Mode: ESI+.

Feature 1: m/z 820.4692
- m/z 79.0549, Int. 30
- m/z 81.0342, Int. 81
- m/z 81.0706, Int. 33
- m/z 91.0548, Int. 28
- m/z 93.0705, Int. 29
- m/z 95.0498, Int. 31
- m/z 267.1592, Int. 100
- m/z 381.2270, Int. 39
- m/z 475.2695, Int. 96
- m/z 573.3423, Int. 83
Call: Fragments with one fitting formula: 95.0498 C6H7O+, 93.0705 C7H9+, 91.0548 C7H7+. Commonly read as 91.0548 (benzyl or tropylium), though other structures fit. CE 27.5.

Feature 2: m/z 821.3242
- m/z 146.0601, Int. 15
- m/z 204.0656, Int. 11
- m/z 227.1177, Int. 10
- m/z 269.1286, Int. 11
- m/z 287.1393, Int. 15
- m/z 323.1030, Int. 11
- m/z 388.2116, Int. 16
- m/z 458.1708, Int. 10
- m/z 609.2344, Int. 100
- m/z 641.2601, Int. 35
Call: Best ion formula, uncertain: C41H49N4O14+. Confidence 0.55. CE 27.5.
Annotated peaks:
  146.0601 C9H8NO+
  204.0656 C11H10NO3+
  227.1177 C14H15N2O+
  269.1286 C16H17N2O2+
  287.1393 C16H19N2O3+
  323.1030 C18H15N2O4+
  388.2116 C22H30NO5+
  458.1708 C26H24N3O5+

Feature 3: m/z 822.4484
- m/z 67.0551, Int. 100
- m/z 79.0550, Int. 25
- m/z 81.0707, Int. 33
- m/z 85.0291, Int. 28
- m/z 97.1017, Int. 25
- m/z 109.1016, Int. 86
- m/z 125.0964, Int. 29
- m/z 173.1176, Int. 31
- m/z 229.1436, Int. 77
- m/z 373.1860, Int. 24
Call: Fragments with one fitting formula: 173.1176 C9H17O3+, 125.0964 C8H13O+, 109.1016 C8H13+, 97.1017 C7H13+. CE 27.5.

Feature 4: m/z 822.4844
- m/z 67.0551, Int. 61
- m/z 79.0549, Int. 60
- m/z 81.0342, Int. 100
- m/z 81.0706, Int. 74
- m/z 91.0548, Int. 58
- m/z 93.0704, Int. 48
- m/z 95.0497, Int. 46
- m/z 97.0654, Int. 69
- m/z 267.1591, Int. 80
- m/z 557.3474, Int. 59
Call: Fragments with one fitting formula: 97.0654 C6H9O+, 95.0497 C6H7O+, 93.0704 C7H9+, 91.0548 C7H7+. Commonly read as 91.0548 (benzyl or tropylium), though other structures fit. CE 27.5.

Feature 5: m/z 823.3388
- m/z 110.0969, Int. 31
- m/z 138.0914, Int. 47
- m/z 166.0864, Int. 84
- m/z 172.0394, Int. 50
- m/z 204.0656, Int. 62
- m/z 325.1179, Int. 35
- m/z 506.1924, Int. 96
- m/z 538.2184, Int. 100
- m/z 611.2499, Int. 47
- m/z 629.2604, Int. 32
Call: Ion C41H51N4O14+, likely [M+H]+ of C41H50N4O14; structure open. Confidence 0.84. CE 27.5.
Annotated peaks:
  110.0969 C7H12N+
  138.0914 C8H12NO+
  166.0864 C9H12NO2+
  172.0394 C10H6NO2+
  204.0656 C11H10NO3+
  325.1179 C18H17N2O4+
  506.1924 C27H28N3O7+
  538.2184 C28H32N3O8+

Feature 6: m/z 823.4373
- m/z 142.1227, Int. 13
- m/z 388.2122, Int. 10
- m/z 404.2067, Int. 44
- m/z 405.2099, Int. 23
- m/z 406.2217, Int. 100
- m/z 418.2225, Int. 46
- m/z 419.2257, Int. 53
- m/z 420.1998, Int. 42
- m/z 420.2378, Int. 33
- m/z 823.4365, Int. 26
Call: Fragments with one fitting formula: 142.1227 C8H16NO+. CE 27.5.

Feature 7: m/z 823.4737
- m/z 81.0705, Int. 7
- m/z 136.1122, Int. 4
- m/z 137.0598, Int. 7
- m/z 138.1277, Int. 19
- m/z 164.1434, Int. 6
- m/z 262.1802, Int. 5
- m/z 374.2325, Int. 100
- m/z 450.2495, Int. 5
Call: Fragments with one fitting formula: 164.1434 C11H18N+, 138.1277 C9H16N+. CE 27.5.

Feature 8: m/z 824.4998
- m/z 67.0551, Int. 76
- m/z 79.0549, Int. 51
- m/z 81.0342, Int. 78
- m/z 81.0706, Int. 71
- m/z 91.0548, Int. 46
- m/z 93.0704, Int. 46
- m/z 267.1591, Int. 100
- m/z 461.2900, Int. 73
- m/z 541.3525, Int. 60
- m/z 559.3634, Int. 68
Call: Fragments with one fitting formula: 93.0704 C7H9+, 91.0548 C7H7+. Commonly read as 91.0548 (benzyl or tropylium), though other structures fit. CE 27.5.

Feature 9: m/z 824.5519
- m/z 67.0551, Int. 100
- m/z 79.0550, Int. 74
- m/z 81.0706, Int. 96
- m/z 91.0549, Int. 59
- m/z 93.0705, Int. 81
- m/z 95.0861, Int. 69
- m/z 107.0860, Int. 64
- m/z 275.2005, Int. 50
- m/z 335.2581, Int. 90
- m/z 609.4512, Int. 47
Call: Fragments with one fitting formula: 107.0860 C8H11+, 95.0861 C7H11+, 93.0705 C7H9+, 91.0549 C7H7+. Commonly read as 91.0549 (benzyl or tropylium), though other structures fit. CE 27.5.

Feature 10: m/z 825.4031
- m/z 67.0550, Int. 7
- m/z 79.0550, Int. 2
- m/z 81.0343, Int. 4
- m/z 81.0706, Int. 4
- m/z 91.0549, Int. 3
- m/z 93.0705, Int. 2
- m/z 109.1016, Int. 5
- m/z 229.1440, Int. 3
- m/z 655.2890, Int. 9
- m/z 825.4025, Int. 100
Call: Fragments with one fitting formula: 109.1016 C8H13+, 93.0705 C7H9+. CE 27.5.

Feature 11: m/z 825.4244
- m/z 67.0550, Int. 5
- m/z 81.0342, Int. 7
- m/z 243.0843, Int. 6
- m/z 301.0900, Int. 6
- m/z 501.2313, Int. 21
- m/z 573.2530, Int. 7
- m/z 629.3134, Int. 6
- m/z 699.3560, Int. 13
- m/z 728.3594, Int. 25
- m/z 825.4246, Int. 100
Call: No confident match or formula. CE 27.5.

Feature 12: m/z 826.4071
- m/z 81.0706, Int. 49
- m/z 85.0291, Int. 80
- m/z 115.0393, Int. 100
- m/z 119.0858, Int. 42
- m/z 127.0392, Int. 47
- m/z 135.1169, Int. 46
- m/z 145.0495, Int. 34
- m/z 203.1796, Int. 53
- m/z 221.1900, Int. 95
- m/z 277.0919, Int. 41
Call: Fragments with one fitting formula: 145.0495 C6H9O4+, 135.1169 C10H15+, 127.0392 C6H7O3+, 119.0858 C9H11+, 115.0393 C5H7O3+. CE 27.5.

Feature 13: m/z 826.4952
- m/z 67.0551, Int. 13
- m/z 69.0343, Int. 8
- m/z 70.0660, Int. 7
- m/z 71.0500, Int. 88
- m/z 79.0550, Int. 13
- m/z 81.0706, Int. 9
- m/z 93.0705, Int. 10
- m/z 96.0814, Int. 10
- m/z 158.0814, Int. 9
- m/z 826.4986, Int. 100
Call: Fragments with one fitting formula: 158.0814 C7H12NO3+, 96.0814 C6H10N+, 93.0705 C7H9+. CE 27.5.

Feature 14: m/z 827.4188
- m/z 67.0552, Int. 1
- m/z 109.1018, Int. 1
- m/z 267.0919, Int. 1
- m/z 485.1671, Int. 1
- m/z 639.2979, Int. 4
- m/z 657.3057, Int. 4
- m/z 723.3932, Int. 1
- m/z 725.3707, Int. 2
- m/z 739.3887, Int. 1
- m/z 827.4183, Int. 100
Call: Best ion formula, uncertain: C43H64NaO14+. Confidence 0.60. CE 27.5.
Annotated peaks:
  67.0552 C5H7+
  109.1018 C8H13+
  485.1671 C22H29O12+
  639.2979 C30H48NaO13+
  725.3707 C35H58NaO14+
  827.4183 C43H64NaO14+ precursor

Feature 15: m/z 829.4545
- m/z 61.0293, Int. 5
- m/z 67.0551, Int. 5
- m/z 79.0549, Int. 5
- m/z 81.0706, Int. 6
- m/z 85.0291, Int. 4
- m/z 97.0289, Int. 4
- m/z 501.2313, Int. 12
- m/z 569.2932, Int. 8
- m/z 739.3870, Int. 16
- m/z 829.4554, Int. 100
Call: Fragments with one fitting formula: 97.0289 C5H5O2+, 85.0291 C4H5O2+. CE 27.5.

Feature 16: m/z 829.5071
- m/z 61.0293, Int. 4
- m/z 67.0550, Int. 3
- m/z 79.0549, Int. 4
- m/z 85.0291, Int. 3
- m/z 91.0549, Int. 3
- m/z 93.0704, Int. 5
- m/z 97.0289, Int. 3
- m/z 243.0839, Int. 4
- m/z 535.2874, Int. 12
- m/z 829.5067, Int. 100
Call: Fragments with one fitting formula: 97.0289 C5H5O2+, 93.0704 C7H9+, 91.0549 C7H7+. Commonly read as 91.0549 (benzyl or tropylium), though other structures fit. CE 27.5.

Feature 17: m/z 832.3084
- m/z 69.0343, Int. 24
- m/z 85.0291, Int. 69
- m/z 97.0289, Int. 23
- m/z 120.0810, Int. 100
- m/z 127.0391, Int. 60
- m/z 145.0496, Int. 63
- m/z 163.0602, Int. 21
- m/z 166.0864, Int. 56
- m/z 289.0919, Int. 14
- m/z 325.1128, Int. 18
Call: Best ion formula, uncertain: C33H54NO23+. Confidence 0.59. CE 27.5.
Annotated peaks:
  69.0343 C4H5O+
  85.0291 C4H5O2+
  97.0289 C5H5O2+
  120.0810 C8H10N+
  127.0391 C6H7O3+
  145.0496 C6H9O4+
  163.0602 C6H11O5+
  166.0864 C9H12NO2+
  289.0919 C12H17O8+
  325.1128 C12H21O10+

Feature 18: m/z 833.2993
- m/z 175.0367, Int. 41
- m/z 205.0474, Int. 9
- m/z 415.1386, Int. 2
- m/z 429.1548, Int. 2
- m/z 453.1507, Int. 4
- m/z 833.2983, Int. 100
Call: Ion C42H50NaO16+, likely [M+Na]+ of C42H50O16; structure open. Confidence 0.82. CE 27.5.
Annotated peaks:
  175.0367 C8H8NaO3+
  205.0474 C9H10NaO4+
  415.1386 C22H23O8+
  429.1548 C23H25O8+
  453.1507 C23H26NaO8+
  833.2983 C42H50NaO16+ precursor
Ranked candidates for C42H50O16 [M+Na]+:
  COc1cc(C(O)C(CO)Oc2c(OC)cc(C3OCC4C(c5cc(OC)c(OC(CO)C(O)c6ccc(O)c(OC)c6)c(OC)c5)OCC34)cc2OC)ccc1O (0.22)
  COc1cc(C(O)C(CO)Oc2ccc(C(O)C(CO)Oc3c(OC)cc(C4OCC5C(c6cc(OC)c(O)c(OC)c6)OCC45)cc3OC)cc2OC)ccc1O (0.06)
  COc1cc(C(O)C(CO)Oc2c(OC)cc(C(O)C(CO)Oc3c(OC)cc(C4Oc5c(OC)cc(C=CCO)cc5C4CO)cc3OC)cc2OC)ccc1O (0.05)
  COc1cc(C(O)C(CO)Oc2c(OC)cc(C3OCC4C(c5cc(OC)c(OC(CO)C(O)c6cccc(O)c6OC)c(OC)c5)OCC34)cc2OC)ccc1O (0.04)
  something else (0.63)

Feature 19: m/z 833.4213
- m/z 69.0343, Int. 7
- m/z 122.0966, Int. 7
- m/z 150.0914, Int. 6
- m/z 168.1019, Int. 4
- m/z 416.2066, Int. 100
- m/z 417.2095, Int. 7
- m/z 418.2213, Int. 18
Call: Fragments with one fitting formula: 150.0914 C9H12NO+, 122.0966 C8H12N+. CE 27.5.

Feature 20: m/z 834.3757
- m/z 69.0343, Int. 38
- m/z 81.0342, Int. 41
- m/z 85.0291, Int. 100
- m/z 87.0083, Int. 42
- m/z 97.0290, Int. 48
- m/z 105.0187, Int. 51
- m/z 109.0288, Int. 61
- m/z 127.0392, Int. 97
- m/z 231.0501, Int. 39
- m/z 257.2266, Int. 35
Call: Ion C38H60NO19+, likely [M+NH4]+ of C38H56O19; structure open. Likely class: Prenol lipids. Confidence 0.83. CE 27.5.
Annotated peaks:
  69.0343 C4H5O+
  81.0342 C5H5O+
  85.0291 C4H5O2+
  87.0083 C3H3O3+
  97.0290 C5H5O2+
  105.0187 C3H5O4+
  109.0288 C6H5O2+
  127.0392 C6H7O3+
  231.0501 C9H11O7+
  257.2266 C19H29+

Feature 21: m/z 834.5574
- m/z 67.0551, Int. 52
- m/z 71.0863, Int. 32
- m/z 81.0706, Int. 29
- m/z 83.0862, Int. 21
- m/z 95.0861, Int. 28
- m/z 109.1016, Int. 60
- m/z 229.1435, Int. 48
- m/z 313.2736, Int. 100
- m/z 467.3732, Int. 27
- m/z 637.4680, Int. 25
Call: Fragments with one fitting formula: 109.1016 C8H13+, 95.0861 C7H11+, 83.0862 C6H11+. CE 27.5.

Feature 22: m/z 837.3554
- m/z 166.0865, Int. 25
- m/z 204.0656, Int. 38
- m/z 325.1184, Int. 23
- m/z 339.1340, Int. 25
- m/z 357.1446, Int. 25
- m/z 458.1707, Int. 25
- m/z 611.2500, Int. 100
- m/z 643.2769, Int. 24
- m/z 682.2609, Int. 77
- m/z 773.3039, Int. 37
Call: Ion C42H53N4O14+, likely [M+H]+ of C42H52N4O14; structure open. Confidence 0.87. CE 27.5.
Annotated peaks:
  166.0865 C9H12NO2+
  204.0656 C11H10NO3+
  325.1184 C18H17N2O4+
  339.1340 C19H19N2O4+
  357.1446 C19H21N2O5+
  458.1707 C26H24N3O5+
  682.2609 C34H40N3O12+
  773.3039 C40H45N4O12+ (C2H8O2 lost)

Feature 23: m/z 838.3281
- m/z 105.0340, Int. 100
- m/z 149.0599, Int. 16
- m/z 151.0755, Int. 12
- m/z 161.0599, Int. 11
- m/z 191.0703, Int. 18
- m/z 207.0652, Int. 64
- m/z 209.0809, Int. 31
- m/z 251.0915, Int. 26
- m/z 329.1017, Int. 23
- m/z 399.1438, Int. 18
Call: Best ion formula, uncertain: C43H52NO16+. Confidence 0.58. CE 27.5.
Annotated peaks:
  105.0340 C7H5O+
  149.0599 C9H9O2+
  151.0755 C9H11O2+
  161.0599 C10H9O2+
  191.0703 C11H11O3+
  207.0652 C11H11O4+
  209.0809 C11H13O4+
  251.0915 C13H15O5+
  329.1017 C18H17O6+
  399.1438 C22H23O7+

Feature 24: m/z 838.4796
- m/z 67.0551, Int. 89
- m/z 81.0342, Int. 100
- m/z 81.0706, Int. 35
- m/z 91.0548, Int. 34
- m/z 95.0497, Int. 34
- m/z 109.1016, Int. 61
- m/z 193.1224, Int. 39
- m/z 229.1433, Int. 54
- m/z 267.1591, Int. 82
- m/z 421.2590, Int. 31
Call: Fragments with one fitting formula: 109.1016 C8H13+, 95.0497 C6H7O+, 91.0548 C7H7+. Commonly read as 91.0548 (benzyl or tropylium), though other structures fit. CE 27.5.

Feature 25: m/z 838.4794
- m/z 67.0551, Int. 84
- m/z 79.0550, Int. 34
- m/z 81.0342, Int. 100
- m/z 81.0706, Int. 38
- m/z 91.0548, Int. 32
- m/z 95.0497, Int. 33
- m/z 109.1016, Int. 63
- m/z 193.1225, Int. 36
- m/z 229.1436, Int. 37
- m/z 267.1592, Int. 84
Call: Fragments with one fitting formula: 109.1016 C8H13+, 95.0497 C6H7O+, 91.0548 C7H7+. Commonly read as 91.0548 (benzyl or tropylium), though other structures fit. CE 27.5.

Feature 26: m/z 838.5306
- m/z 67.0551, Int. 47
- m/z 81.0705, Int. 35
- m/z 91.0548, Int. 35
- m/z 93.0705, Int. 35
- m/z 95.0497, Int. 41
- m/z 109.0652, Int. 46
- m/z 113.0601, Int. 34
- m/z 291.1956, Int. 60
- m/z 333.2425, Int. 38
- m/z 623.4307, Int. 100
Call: Best ion formula, uncertain: C45H76NO13+. Confidence 0.56. CE 27.5.
Annotated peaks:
  67.0551 C5H7+
  81.0705 C6H9+
  91.0548 C7H7+
  93.0705 C7H9+
  95.0497 C6H7O+
  109.0652 C7H9O+
  113.0601 C6H9O2+
  291.1956 C18H27O3+
  333.2425 C21H33O3+

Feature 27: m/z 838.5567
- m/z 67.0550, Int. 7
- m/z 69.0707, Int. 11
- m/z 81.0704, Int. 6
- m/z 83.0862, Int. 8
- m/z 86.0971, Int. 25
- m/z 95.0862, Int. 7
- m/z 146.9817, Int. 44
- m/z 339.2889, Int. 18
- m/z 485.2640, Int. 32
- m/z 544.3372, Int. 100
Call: Fragments with one fitting formula: 86.0971 C5H12N+, 81.0704 C6H9+. Commonly read as 86.0971 (leucine or isoleucine immonium), though other structures fit. CE 27.5.

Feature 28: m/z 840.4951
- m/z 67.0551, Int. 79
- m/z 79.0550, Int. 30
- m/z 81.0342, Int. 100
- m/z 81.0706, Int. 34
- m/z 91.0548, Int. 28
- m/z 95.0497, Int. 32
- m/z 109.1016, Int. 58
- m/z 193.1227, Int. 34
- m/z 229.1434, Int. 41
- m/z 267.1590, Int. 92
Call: Fragments with one fitting formula: 109.1016 C8H13+, 95.0497 C6H7O+, 91.0548 C7H7+. Commonly read as 91.0548 (benzyl or tropylium), though other structures fit. CE 27.5.

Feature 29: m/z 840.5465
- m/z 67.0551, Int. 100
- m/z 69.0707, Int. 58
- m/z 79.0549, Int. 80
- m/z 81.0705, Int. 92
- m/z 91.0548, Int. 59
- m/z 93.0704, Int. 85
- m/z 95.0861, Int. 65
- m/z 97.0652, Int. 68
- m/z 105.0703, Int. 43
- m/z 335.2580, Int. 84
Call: Fragments with one fitting formula: 105.0703 C8H9+, 97.0652 C6H9O+, 95.0861 C7H11+, 93.0704 C7H9+, 91.0548 C7H7+. Commonly read as 91.0548 (benzyl or tropylium), though other structures fit. CE 27.5.

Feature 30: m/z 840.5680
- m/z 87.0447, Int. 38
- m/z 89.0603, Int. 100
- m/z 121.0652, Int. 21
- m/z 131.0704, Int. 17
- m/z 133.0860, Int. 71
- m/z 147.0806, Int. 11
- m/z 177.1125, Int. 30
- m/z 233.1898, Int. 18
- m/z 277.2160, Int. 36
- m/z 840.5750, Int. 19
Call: Ion C42H82NO15+, likely [M+NH4]+ of C42H78O15; structure open. Confidence 0.72. CE 27.5.
Annotated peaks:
  87.0447 C4H7O2+
  89.0603 C4H9O2+
  121.0652 C8H9O+
  131.0704 C6H11O3+
  133.0860 C6H13O3+
  147.0806 C10H11O+
  177.1125 C8H17O4+
  233.1898 C16H25O+
  277.2160 C18H29O2+
  840.5750 C42H82NO15+ precursor
Ranked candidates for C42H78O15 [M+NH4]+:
  Triton X-100.14, CC(C)(C)CC(C)(C)c1ccc(OCCOCCOCCOCCOCCOCCOCCOCCOCCOCCOCCOCCOCCOCCO)cc1 (0.30)
  CCCCCCCCc1ccc(OCCOCCOCCOCCOCCOCCOCCOCCOCCOCCOCCOCCOCCOCCO)cc1 (0.15)
  something else (0.55)

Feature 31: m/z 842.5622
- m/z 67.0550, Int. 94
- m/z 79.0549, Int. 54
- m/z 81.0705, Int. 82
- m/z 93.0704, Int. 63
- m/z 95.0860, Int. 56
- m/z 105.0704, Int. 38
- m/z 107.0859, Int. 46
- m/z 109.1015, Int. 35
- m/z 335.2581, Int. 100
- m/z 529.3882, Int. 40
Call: Fragments with one fitting formula: 109.1015 C8H13+, 107.0859 C8H11+, 105.0704 C8H9+, 95.0860 C7H11+, 93.0704 C7H9+. CE 27.5.

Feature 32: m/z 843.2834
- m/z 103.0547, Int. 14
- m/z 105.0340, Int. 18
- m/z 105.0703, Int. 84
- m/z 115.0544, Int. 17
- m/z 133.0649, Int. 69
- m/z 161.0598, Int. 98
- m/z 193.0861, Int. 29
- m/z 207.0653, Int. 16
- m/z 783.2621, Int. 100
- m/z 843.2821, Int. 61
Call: Mass differences fit C2H4O2 to 783.2621. Fragments with one fitting formula: 115.0544 C9H7+, 105.0703 C8H9+, 103.0547 C8H7+. CE 27.5.

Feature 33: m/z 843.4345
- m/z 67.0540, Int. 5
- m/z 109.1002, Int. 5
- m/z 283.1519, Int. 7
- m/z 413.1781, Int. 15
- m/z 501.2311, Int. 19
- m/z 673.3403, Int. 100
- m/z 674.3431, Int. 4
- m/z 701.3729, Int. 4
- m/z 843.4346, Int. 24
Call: Ion C40H68NaO17+, likely [M+Na]+ of C40H68O17; structure open. Confidence 0.77. CE 27.5.
Annotated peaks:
  67.0540 C5H7+
  283.1519 C13H24NaO5+
  413.1781 C18H30NaO9+
  501.2311 C22H38NaO11+
  673.3403 C31H54NaO14+
  843.4346 C40H68NaO17+ precursor

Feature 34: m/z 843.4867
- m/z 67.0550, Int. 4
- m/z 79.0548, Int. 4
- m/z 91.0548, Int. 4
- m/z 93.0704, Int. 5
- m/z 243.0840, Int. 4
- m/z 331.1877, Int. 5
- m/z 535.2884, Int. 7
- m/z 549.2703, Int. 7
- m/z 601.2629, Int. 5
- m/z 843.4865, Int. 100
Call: Fragments with one fitting formula: 93.0704 C7H9+, 91.0548 C7H7+, 79.0548 C6H7+. Commonly read as 91.0548 (benzyl or tropylium), though other structures fit. CE 27.5.

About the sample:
Organism listed for the study: Stemona japonica
Acquired on: Q Exactive
Data set: Reference metabolome of Stemona japonica, several tissues, redundant spectra removed
